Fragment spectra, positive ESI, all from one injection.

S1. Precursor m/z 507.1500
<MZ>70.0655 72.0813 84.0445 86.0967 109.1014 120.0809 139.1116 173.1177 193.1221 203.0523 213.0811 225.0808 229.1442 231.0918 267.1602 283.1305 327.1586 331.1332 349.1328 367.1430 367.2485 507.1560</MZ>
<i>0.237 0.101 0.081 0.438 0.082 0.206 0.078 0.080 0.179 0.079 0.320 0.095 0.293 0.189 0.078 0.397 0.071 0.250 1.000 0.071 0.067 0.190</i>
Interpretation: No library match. No formula scored well. Small ions: 173.1177 C9H17O3+, 139.1116 C9H15O+, 120.0809 C8H10N+, 109.1014 C8H13+, 86.0967 C5H12N+, 84.0445 C4H6NO+, 72.0813 C4H10N+, 70.0655 C4H8N+. Commonly read as 120.0809 (phenylalanine immonium), 86.0967 (leucine or isoleucine immonium), 70.0655 (proline immonium), though other structures fit. Eluted at 4.1 min.

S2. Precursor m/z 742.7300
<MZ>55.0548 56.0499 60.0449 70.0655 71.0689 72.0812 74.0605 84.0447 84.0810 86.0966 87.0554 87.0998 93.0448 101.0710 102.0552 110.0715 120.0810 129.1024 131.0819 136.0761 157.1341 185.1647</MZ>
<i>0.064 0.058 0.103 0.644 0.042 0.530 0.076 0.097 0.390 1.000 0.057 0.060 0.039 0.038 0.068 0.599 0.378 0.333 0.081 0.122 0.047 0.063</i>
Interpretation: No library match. No formula scored well. Small ions: 136.0761 C8H10NO+, 131.0819 C5H11N2O2+, 129.1024 C6H13N2O+, 120.0810 C8H10N+, 110.0715 C5H8N3+, 102.0552 C4H8NO2+, 87.0554 C3H7N2O+, 86.0966 C5H12N+, 84.0810 C5H10N+, 84.0447 C4H6NO+, 74.0605 C3H8NO+, 72.0812 C4H10N+, 70.0655 C4H8N+, 60.0449 C2H6NO+, 56.0499 C3H6N+, 55.0548 C4H7+. Commonly read as 120.0810 (phenylalanine immonium), 110.0715 (histidine immonium), 86.0966 (leucine or isoleucine immonium), though other structures fit. Eluted at 4.4 min.

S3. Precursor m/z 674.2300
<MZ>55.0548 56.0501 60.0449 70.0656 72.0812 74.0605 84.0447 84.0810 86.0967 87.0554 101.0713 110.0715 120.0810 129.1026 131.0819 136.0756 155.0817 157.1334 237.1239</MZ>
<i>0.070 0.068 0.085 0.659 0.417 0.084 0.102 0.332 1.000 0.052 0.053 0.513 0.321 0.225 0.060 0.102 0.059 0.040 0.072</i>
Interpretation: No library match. No formula scored well. Small ions: 155.0817 C7H11N2O2+, 136.0756 C8H10NO+, 131.0819 C5H11N2O2+, 129.1026 C6H13N2O+, 120.0810 C8H10N+, 110.0715 C5H8N3+, 101.0713 C4H9N2O+, 87.0554 C3H7N2O+, 86.0967 C5H12N+, 84.0810 C5H10N+, 84.0447 C4H6NO+, 74.0605 C3H8NO+, 72.0812 C4H10N+, 70.0656 C4H8N+, 60.0449 C2H6NO+, 56.0501 C3H6N+, 55.0548 C4H7+. Commonly read as 120.0810 (phenylalanine immonium), 110.0715 (histidine immonium), 86.0967 (leucine or isoleucine immonium), though other structures fit. Eluted at 4.4 min.

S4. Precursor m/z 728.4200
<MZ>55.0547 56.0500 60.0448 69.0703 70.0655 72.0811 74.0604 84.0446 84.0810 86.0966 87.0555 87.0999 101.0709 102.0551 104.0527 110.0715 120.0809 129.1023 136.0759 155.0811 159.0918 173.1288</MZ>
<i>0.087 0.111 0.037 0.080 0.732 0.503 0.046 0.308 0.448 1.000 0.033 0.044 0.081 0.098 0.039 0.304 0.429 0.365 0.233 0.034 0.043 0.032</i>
<ion>"C4H7+" "C3H6N+" "" "C5H9+" "C4H8N+" "C4H10N+" "C3H8NO+" "C4H6NO+" "C5H10N+" "C5H12N+" "" "" "C4H9N2O+" "C4H8NO2+" "" "C5H8N3+" "C8H10N+" "C6H13N2O+" "C8H10NO+" "" "C10H11N2+" ""</ion>
Interpretation: Best ion formula, uncertain: C33H58N7O11+. Eluted at 4.6 min.

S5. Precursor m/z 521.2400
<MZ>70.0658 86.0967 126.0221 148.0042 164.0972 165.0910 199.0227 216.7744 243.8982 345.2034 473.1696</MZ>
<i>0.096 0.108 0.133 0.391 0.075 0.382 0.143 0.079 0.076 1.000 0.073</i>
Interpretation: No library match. No formula scored well. Small ions: 86.0967 C5H12N+, 70.0658 C4H8N+. Eluted at 4.9 min.

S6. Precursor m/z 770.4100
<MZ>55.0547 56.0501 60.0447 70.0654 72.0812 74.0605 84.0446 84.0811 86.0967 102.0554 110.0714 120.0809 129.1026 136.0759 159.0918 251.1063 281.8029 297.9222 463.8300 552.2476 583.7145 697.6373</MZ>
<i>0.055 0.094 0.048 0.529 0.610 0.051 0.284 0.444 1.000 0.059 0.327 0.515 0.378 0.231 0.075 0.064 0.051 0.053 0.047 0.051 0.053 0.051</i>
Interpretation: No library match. No formula scored well. Small ions: 159.0918 C10H11N2+, 136.0759 C8H10NO+, 129.1026 C6H13N2O+, 120.0809 C8H10N+, 110.0714 C5H8N3+, 102.0554 C4H8NO2+, 86.0967 C5H12N+, 84.0811 C5H10N+, 84.0446 C4H6NO+, 74.0605 C3H8NO+, 72.0812 C4H10N+, 70.0654 C4H8N+, 56.0501 C3H6N+, 55.0547 C4H7+. Commonly read as 136.0759 (tyrosine immonium), 120.0809 (phenylalanine immonium), 110.0714 (histidine immonium), though other structures fit. Eluted at 5.3 min.

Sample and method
Source: Mus musculus
Mass spectrometer: Q Exactive
Sample metadata: material: ileum; method: reverse phase C18, positive ESI, Q Exactive; extract: methanol-water (1:1)
Dataset: ABX 3D Mouse Plates 1-16
Keywords: 3DMouse
